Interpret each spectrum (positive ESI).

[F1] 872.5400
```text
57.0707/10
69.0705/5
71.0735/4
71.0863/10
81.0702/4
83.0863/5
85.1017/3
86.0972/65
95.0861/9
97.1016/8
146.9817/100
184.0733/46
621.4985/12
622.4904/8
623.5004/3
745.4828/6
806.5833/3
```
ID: Fragments with one fitting formula: 97.1016 C7H13+, 95.0861 C7H11+, 86.0972 C5H12N+, 83.0863 C6H11+, 71.0863 C5H11+, 57.0707 C4H9+. Eluted at 5.9 min.

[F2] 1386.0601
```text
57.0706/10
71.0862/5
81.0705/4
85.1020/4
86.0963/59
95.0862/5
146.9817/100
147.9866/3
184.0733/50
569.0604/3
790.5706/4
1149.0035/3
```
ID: Fragments with one fitting formula: 95.0862 C7H11+, 86.0963 C5H12N+, 57.0706 C4H9+. Eluted at 6.0 min.

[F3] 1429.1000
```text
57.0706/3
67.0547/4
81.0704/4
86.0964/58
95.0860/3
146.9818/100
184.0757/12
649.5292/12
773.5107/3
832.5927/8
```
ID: Likely the lipid PC 30:0 (C38H76NO8P, [2M+NH4]+). This ion alone may not settle the call. Eluted at 6.0 min.
Annotated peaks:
  67.0547 C5H7+
  81.0704 C6H9+
  86.0964 C5H12N+

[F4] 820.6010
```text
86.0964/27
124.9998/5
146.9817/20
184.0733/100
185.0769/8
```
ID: Tentatively the lipid PC 36:2;O2 (C44H84NO10P, [M+H]+). What was isolated is the M+2 isotope of that ion. Eluted at 6.1 min.

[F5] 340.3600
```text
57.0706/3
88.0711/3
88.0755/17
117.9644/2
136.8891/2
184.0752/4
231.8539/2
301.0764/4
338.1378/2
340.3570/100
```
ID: Fragments with one fitting formula: 88.0755 C4H10NO+, 57.0706 C4H9+. Eluted at 6.1 min.

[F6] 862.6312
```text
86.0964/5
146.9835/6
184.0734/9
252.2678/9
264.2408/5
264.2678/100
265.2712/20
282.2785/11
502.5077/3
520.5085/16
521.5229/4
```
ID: Tentatively the lipid Hex2Cer 34:1;O2 (C46H87NO13, [M+H]+). Eluted at 6.2 min.
Annotated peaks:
  86.0964 C5H12N+
  252.2678 C17H34N+
  264.2678 C18H34N+
  282.2785 C18H36NO+
  520.5085 C34H66NO2+

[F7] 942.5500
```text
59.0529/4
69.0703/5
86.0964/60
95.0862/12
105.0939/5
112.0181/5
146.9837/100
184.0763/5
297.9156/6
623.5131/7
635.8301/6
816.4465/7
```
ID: Fragments with one fitting formula: 95.0862 C7H11+, 86.0964 C5H12N+, 69.0703 C5H9+. Eluted at 6.2 min.

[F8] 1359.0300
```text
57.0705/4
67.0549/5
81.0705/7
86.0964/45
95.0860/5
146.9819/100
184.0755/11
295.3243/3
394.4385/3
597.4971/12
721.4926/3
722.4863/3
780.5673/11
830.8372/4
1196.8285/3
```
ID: Fragments with one fitting formula: 86.0964 C5H12N+, 81.0705 C6H9+. Eluted at 6.2 min.

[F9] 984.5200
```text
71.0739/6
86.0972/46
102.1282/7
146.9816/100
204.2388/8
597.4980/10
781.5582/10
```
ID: Fragments with one fitting formula: 102.1282 C6H16N+, 86.0972 C5H12N+. Eluted at 6.3 min.

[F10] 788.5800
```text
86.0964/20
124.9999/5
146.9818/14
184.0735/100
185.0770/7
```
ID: Ion formula probably C43H83NO9P+. Eluted at 6.3 min.
Annotated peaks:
  86.0964 C5H12N+
  124.9999 C2H6O4P+
  184.0735 C5H15NO4P+

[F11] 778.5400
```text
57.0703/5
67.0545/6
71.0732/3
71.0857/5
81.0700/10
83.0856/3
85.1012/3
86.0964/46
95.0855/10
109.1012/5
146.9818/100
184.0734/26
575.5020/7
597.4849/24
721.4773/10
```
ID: Tentatively the lipid PC 34:3 (C42H78NO8P, [M+Na]+). A better scan would help confirm this. Eluted at 6.3 min.
Annotated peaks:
  57.0703 C4H9+
  67.0545 C5H7+
  71.0857 C5H11+
  81.0700 C6H9+
  86.0964 C5H12N+
  95.0855 C7H11+
  109.1012 C8H13+
  146.9818 C2H5NaO4P+
  721.4773 C39H71NaO8P+ (loss of C3H7N)

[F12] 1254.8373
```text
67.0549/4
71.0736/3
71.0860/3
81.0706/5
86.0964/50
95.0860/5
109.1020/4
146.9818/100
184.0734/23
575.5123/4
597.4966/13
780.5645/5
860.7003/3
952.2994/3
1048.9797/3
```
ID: Fragments with one fitting formula: 95.0860 C7H11+, 86.0964 C5H12N+. Eluted at 6.4 min.

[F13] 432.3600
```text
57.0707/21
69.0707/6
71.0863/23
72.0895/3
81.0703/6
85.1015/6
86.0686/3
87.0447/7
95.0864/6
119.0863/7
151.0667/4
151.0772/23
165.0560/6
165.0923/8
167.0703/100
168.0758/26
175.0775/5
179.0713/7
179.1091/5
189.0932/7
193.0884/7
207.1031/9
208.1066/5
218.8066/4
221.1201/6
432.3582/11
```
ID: Fragments with one fitting formula: 119.0863 C9H11+, 95.0864 C7H11+, 87.0447 C4H7O2+, 85.1015 C6H13+, 81.0703 C6H9+, 71.0863 C5H11+, 69.0707 C5H9+, 57.0707 C4H9+. Eluted at 6.4 min.

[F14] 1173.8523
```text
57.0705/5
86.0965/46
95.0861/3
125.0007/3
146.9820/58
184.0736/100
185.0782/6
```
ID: Fragments with one fitting formula: 86.0965 C5H12N+, 57.0705 C4H9+. Eluted at 6.5 min.

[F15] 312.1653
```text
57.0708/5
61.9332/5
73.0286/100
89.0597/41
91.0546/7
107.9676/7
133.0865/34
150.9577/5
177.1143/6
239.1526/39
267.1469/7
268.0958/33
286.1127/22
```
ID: C12H26NO8+; most likely C12H22O8 as [M+NH4]+. No structure assigned. Eluted at 6.5 min.
Candidates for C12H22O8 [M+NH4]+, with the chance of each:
  O=COCCOCCOCCOCCOCCOC=O (in silico), p=16%
  O=C(O)CCOCCOCCOCCOCCC(=O)O, p=5%
  other, p=79%
Annotated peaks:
  57.0708 C4H9+
  73.0286 C3H5O2+
  89.0597 C4H9O2+
  91.0546 C7H7+
  133.0865 C6H13O3+

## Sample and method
Organism or sample type: Homo sapiens
MS platform: Q Exactive
Preparation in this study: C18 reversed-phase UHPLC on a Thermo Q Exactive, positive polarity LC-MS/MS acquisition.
Material: blood plasma
Method: C18 RP-UHPLC, positive mode, Q Exactive
Dataset: ONR HumanStudy
Accession: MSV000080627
